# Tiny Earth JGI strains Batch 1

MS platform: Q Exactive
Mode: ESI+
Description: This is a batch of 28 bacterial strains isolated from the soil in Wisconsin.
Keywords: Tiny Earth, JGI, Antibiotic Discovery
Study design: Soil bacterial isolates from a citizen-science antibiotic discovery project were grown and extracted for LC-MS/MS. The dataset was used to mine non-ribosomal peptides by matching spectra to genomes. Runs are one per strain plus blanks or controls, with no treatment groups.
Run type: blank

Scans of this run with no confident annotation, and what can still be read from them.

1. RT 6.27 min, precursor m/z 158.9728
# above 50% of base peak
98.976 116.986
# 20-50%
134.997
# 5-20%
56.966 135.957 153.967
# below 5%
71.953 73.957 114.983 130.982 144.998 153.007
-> Reads as inorganic or metal-containing ion.

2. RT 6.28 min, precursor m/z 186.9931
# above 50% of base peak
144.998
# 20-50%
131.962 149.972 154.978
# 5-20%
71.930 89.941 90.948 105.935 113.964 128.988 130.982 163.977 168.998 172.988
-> Reads as inorganic or metal-containing ion.

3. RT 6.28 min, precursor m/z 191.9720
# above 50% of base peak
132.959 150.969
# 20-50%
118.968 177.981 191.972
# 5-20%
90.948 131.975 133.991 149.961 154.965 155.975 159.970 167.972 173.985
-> Reads as inorganic or metal-containing ion.

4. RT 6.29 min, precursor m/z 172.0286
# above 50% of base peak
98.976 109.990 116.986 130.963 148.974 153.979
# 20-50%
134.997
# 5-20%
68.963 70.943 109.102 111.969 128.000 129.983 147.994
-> Reads as inorganic or metal-containing ion.

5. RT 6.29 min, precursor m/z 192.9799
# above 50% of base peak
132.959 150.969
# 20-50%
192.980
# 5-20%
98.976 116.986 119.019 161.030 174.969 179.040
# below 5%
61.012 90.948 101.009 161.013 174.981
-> Likely iron adduct ion: FeC4H9O5+.

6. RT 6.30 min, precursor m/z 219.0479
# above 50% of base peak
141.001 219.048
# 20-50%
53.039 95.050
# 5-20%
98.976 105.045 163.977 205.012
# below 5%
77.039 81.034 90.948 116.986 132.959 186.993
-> Tentatively Diphenylsulfone, O=S(=O)(c1ccccc1)c1ccccc1 or a related isomer (C12H10O2S, [M+H]+). Class: Benzene and substituted derivatives.
Peak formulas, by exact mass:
  219.048 C12H11O2S+ precursor
  141.001 C6H5O2S+
  95.050 C6H7O+
  81.034 C5H5O+
  77.039 C6H5+
  53.039 C4H5+
Ranked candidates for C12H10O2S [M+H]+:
  0.45 Diphenylsulfone, O=S(=O)(c1ccccc1)c1ccccc1
  0.55 none of these

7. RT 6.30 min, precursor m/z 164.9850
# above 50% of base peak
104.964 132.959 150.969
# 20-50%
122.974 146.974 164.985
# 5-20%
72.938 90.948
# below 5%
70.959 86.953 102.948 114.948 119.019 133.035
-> Reads as inorganic or metal-containing ion.

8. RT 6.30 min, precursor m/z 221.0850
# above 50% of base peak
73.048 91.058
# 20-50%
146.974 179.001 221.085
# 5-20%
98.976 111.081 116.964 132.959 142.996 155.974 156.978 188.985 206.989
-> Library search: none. No confident formula. Small ions: 111.081 C7H11O+.

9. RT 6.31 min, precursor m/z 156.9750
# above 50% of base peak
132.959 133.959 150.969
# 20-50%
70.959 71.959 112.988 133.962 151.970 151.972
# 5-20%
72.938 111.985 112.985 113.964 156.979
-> Reads as inorganic or metal-containing ion.

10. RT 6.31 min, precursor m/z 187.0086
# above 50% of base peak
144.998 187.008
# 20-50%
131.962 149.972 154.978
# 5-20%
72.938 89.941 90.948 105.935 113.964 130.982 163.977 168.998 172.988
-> Reads as inorganic or metal-containing ion.

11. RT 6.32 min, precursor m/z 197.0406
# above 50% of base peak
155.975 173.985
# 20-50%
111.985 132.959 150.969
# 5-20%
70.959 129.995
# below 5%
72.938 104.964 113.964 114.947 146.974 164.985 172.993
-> Reads as inorganic or metal-containing ion.

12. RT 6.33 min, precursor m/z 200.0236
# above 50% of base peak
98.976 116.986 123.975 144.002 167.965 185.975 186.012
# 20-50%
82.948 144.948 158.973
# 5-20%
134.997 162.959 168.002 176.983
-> Reads as inorganic or metal-containing ion.

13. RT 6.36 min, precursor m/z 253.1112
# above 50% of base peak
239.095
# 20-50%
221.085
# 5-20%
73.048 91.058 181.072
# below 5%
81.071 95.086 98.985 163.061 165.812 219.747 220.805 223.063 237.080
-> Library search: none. Ranked ion formulas (unconfirmed): C10H21O5S+ 0.35. Mass differences fit CH4O to 221.085, C6H10O5 to 91.058, C6H12O6 to 73.048.

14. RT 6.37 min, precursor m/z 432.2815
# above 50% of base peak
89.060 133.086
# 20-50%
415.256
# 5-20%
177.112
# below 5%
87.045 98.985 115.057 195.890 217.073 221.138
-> Likely Nonaethylene glycol, OCCOCCOCCOCCOCCOCCOCCOCCOCCO (C18H38O10, [M+NH4]+).
Peak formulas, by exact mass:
  415.256 C18H39O10+
  177.112 C8H17O4+ (piece *CCOCCOCCOCCO)
  133.086 C6H13O3+ (piece *CCOCCOCCO)
  89.060 C4H9O2+ (piece *CCOCCO)
  87.045 C4H7O2+
Ranked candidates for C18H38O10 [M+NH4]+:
  0.88 Nonaethylene glycol, OCCOCCOCCOCCOCCOCCOCCOCCOCCO
  0.12 none of these

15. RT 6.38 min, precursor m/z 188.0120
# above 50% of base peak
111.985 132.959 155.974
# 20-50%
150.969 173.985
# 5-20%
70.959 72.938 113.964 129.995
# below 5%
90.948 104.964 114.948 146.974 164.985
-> Reads as inorganic or metal-containing ion.

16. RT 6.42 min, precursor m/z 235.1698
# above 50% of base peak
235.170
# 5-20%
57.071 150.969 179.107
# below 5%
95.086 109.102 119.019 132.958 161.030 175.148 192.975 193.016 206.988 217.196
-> Tentatively 3,5-Ditert-butyl-4-hydroxybenzaldehyde, CC(C)(C)c1cc(C=O)cc(C(C)(C)C)c1O or a related isomer (C15H22O2, [M+H]+).
Peak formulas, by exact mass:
  235.170 C15H23O2+ precursor
  179.107 C11H15O2+
  175.148 C13H19+
  109.102 C8H13+
  95.086 C7H11+
  57.071 C4H9+
Ranked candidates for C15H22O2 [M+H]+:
  0.39 3,5-Ditert-butyl-4-hydroxybenzaldehyde, CC(C)(C)c1cc(C=O)cc(C(C)(C)C)c1O
  0.08 3,5-Di-tert-butylsalicylaldehyde, CC(C)(C)c1cc(C=O)c(O)c(C(C)(C)C)c1
  0.53 none of these

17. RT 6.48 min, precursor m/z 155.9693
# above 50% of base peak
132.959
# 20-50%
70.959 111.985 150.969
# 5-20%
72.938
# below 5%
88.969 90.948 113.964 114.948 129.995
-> Reads as inorganic or metal-containing ion.

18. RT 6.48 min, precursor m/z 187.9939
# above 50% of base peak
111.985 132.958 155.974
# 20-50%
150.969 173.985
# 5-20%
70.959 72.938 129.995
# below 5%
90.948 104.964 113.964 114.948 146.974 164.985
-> Reads as inorganic or metal-containing ion.

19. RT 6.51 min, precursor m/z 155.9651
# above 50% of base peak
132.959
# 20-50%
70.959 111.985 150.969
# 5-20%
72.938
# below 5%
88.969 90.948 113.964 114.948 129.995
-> Reads as inorganic or metal-containing ion.

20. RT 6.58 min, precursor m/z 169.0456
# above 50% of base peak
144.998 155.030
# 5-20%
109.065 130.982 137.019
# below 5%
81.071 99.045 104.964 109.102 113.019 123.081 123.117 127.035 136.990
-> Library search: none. No confident formula. Mass differences fit CH4O to 137.019.

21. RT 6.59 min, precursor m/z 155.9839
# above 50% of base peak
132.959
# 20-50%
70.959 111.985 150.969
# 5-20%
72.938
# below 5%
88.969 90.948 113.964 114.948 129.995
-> Reads as inorganic or metal-containing ion.

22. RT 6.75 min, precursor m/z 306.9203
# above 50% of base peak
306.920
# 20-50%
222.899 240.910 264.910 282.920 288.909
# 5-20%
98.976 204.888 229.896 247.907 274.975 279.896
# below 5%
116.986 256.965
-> Reads as inorganic or metal-containing ion.

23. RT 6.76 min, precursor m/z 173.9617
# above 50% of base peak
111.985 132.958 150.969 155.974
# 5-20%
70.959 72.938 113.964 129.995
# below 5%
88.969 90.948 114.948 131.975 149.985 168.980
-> Reads as inorganic or metal-containing ion.

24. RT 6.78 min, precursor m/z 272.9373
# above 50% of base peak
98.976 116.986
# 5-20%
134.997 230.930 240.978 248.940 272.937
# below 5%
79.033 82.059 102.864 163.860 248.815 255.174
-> Reads as inorganic or metal-containing ion.

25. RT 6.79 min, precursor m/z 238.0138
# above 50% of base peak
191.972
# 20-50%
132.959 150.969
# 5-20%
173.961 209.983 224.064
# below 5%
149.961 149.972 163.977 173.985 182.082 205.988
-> Reads as inorganic or metal-containing ion.

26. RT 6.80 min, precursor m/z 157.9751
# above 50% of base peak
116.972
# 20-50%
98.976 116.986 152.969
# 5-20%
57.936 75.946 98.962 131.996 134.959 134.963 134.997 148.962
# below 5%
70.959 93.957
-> Reads as inorganic or metal-containing ion.

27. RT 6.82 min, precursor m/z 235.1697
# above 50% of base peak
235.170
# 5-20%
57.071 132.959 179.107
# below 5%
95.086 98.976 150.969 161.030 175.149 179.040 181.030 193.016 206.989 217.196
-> Tentatively 3,5-Ditert-butyl-4-hydroxybenzaldehyde, CC(C)(C)c1cc(C=O)cc(C(C)(C)C)c1O or a related isomer (C15H22O2, [M+H]+).
Peak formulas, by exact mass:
  235.170 C15H23O2+ precursor
  179.107 C11H15O2+
  175.149 C13H19+
  95.086 C7H11+
  57.071 C4H9+
Ranked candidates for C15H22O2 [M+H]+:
  0.39 3,5-Ditert-butyl-4-hydroxybenzaldehyde, CC(C)(C)c1cc(C=O)cc(C(C)(C)C)c1O
  0.10 3,5-Di-tert-butylsalicylaldehyde, CC(C)(C)c1cc(C=O)c(O)c(C(C)(C)C)c1
  0.51 none of these

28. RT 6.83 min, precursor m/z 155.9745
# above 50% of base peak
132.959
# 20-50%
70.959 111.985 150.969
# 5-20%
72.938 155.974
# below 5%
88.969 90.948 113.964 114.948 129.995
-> Reads as inorganic or metal-containing ion.

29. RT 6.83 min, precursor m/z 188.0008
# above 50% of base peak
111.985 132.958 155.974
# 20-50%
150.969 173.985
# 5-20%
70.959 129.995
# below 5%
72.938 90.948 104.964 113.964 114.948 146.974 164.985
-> Reads as inorganic or metal-containing ion.
